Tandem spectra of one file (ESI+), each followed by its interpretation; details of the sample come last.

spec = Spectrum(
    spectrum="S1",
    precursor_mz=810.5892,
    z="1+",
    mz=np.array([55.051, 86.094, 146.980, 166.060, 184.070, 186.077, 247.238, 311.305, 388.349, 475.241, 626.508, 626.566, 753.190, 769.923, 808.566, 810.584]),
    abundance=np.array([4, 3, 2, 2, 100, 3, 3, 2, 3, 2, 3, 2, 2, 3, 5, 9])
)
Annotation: Best ion formula, uncertain: C46H85NO8P+. Retention time: 13.2 min. Energy setting: 20.

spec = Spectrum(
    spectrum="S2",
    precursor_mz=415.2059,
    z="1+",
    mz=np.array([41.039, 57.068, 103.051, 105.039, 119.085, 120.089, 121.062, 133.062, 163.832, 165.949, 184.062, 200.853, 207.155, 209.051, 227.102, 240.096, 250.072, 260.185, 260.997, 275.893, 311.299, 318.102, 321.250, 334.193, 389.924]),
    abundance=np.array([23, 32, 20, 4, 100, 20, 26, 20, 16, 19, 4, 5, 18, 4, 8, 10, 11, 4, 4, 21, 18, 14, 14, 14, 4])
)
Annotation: Best ion formula, uncertain: C24H31O6+. This scan alone may not settle the call. Retention time: 13.2 min. Energy setting: 20.

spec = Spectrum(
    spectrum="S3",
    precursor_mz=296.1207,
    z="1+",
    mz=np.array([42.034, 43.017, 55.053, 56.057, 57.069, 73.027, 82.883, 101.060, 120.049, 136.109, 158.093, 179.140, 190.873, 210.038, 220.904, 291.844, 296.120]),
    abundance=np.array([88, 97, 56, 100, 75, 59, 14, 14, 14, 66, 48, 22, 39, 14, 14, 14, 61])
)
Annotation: Fragments with one fitting formula: 73.027 C3H5O2+, 57.069 C4H9+, 55.053 C4H7+, 43.017 C2H3O+, 42.034 C2H4N+. Formula: undetermined. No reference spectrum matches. Retention time: 13.2 min. Energy setting: 20.

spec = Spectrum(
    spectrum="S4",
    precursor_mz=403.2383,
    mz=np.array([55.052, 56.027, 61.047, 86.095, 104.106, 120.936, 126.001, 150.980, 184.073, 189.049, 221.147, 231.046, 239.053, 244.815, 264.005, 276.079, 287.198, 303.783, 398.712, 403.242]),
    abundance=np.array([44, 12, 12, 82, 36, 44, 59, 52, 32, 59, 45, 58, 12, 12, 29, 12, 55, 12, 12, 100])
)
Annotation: Fragments with one fitting formula: 104.106 C5H14NO+, 86.095 C5H12N+, 55.052 C4H7+. Formula: undetermined. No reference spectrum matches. Retention time: 13.2 min. Energy setting: 20.

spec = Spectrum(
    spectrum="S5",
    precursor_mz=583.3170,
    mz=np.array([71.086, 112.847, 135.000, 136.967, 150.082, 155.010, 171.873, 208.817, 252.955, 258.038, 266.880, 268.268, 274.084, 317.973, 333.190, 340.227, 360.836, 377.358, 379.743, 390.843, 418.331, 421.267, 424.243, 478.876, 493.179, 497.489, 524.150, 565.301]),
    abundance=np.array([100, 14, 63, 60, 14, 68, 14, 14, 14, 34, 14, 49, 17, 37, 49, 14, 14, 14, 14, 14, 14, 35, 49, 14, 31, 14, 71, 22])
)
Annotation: Mass differences fit C6H10O5 to 421.267. Fragments with one fitting formula: 71.086 C5H11+. Formula: undetermined. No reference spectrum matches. Retention time: 13.2 min. Energy setting: 20.

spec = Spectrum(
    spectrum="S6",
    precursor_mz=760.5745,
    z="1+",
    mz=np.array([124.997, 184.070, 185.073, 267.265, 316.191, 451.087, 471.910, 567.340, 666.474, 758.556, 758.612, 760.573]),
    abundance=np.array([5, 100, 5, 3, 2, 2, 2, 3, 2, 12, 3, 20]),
    label=["", "C5H15NO4P+", "", "", "", "", "", "", "", "", "", "C42H83NO8P+ precursor"]
)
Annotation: Probably PC 34:1, C42H82NO8P, as [M+H]+. This scan alone may not settle the call. Retention time: 13.2 min. Energy setting: 20.

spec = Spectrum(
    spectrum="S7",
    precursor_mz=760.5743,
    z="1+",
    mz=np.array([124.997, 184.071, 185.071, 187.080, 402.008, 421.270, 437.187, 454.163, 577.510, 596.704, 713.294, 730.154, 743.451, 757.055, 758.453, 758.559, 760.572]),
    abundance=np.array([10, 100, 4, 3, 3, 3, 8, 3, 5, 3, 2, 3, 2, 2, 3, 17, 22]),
    label=["", "C5H15NO4P+", "", "", "", "", "", "", "", "", "", "", "", "", "", "", ""]
)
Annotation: Probably PC 34:1, C42H82NO8P, as [M+H]+. This scan alone may not settle the call. Retention time: 13.2 min. Energy setting: 20.

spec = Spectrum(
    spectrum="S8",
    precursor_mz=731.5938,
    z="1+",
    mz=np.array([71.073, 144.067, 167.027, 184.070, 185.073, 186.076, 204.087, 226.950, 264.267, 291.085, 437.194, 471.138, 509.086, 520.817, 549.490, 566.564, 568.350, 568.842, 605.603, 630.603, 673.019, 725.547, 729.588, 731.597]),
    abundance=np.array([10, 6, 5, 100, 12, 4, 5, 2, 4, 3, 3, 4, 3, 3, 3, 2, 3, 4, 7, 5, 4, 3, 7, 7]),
    label=["", "", "", "C5H15NO4P+", "", "", "", "", "C18H34N+", "", "", "", "", "", "", "", "", "", "", "", "", "", "", "C41H84N2O6P+ precursor"]
)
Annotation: Ion formula C41H84N2O6P+; adduct and structure open. Likely class: Sphingolipids. This scan alone may not settle the call. Retention time: 13.2 min. Energy setting: 20.

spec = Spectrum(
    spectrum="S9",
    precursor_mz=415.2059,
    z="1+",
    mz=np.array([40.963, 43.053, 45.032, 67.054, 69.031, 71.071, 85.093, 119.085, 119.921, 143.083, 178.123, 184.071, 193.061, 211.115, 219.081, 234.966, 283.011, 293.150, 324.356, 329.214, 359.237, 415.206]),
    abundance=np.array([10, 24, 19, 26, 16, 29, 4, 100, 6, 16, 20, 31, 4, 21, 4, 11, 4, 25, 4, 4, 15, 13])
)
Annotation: Fragments with one fitting formula: 45.032 C2H5O+, 43.053 C3H7+. Ranked ion formulas (unconfirmed): C19H31N2O8+ (score 0.11, explains 72%). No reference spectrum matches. Retention time: 13.2 min. Energy setting: 20.

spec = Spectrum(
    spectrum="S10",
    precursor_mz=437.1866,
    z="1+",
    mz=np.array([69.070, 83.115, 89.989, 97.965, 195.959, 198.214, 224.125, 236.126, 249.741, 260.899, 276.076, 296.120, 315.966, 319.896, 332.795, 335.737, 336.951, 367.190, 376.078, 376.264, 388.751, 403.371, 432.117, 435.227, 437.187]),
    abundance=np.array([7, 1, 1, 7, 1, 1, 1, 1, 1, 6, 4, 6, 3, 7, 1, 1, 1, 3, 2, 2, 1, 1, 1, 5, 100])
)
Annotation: Best ion formula, uncertain: C24H30NaO6+. Another ion of the same compound would help confirm this. Retention time: 13.2 min. Energy setting: 20.

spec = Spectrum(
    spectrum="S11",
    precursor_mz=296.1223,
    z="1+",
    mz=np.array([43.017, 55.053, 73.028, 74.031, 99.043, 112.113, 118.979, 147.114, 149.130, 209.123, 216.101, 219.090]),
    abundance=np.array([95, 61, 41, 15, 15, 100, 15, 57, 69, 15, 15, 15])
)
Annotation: Fragments with one fitting formula: 112.113 C7H14N+, 73.028 C3H5O2+, 55.053 C4H7+, 43.017 C2H3O+. Formula: undetermined. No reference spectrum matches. Retention time: 13.2 min. Energy setting: 20.

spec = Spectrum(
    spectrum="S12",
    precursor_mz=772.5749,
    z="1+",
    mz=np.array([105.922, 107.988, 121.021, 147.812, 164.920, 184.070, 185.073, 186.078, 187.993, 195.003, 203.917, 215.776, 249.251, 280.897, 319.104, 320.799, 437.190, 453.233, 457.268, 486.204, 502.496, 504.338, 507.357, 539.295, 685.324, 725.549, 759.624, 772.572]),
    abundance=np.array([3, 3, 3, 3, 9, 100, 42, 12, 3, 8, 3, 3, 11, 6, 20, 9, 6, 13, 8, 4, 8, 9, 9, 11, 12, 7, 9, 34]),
    label=["", "", "", "", "", "", "", "", "", "C5H8O6P+", "", "", "", "", "", "", "", "", "C24H42O6P+", "", "C34H64NO+", "C26H51NO6P+", "", "", "", "C42H78O7P+", "", "C43H83NO8P+ precursor"]
)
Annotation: Likely formula C43H83NO8P ([M]+, ion C43H83NO8P+). Retention time: 13.2 min. Energy setting: 20.

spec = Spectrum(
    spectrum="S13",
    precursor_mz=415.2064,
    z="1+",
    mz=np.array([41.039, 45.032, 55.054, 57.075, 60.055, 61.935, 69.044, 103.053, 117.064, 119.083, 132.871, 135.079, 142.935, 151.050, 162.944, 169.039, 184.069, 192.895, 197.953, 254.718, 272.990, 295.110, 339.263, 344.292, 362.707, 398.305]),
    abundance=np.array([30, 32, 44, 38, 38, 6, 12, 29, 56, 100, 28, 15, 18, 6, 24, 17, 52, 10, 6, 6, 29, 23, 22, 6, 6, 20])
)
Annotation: Fragments with one fitting formula: 69.044 C3H5N2+, 55.054 C4H7+, 45.032 C2H5O+, 41.039 C3H5+. Formula: undetermined. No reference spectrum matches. Retention time: 13.2 min. Energy setting: 20.

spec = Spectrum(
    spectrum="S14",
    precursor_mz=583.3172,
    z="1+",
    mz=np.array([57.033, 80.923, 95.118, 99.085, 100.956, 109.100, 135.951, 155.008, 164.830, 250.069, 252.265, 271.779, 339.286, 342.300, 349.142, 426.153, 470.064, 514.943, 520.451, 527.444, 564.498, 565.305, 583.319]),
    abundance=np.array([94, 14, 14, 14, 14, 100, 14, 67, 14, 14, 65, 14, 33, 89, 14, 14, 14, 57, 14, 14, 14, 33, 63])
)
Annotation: Mass differences fit H2O to 565.305. Fragments with one fitting formula: 57.033 C3H5O+. Ranked ion formulas (unconfirmed): C29H47N2O10+ (score 0.29, explains 62%); C33H47N2O5S+ (score 0.09, explains 59%). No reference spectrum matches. Retention time: 13.2 min. Energy setting: 20.

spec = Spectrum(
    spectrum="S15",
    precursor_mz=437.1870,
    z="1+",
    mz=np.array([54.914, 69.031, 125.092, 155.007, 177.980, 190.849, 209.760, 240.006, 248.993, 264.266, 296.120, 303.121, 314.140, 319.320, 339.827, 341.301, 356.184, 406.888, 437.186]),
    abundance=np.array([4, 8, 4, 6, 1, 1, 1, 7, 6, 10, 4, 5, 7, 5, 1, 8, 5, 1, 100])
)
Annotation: Best ion formula, uncertain: C24H30NaO6+. Another ion of the same compound would help confirm this. Retention time: 13.2 min. Energy setting: 20.

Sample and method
Source: Homo sapiens
Acquired on: Bruker TIMS tof MS
Sample: material: urine; extract: untreated raw urine; sample source: Urine; factor: Metabolite peak Area; chromatography: Reversed phase; Bruker Intensity Solo 1.8 C18-2 (2.1 × 100 mm 1.8 μm 90 Å)
Study: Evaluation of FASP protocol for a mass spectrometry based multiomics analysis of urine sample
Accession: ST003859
